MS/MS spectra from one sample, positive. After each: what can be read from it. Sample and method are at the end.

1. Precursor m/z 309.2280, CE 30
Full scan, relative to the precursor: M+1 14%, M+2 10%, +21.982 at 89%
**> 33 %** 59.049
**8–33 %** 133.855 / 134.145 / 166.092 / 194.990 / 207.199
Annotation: Best ion formula, uncertain: C15H33O6+. Estimated probability 0.52. Eluted at 274 s.
Peak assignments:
59.049 C3H7O+
Candidates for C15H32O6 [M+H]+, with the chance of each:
PPG (5), CC(O)COC(C)COC(C)COC(C)COC(C)CO, p=0.28
other, p=0.72

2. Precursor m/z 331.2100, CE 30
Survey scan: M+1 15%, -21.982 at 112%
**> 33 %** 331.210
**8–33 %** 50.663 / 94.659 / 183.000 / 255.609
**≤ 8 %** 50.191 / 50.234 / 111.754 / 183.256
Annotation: Ion formula C15H32NaO6+; adduct and structure open. Another ion of the same compound would help confirm this. Eluted at 274 s.

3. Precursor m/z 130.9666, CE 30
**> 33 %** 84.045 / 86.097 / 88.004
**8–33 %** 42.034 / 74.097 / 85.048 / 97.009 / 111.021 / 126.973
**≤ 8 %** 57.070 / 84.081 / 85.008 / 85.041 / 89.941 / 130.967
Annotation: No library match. Formula: undetermined. Eluted at 274 s.

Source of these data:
Instrument: Thermo Orbitrap Exploris 120
Method: positive ion mode
Treatment: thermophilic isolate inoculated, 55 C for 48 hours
Group: thermophile
Strain: isolate GR1
Material: sterilized milk culture
This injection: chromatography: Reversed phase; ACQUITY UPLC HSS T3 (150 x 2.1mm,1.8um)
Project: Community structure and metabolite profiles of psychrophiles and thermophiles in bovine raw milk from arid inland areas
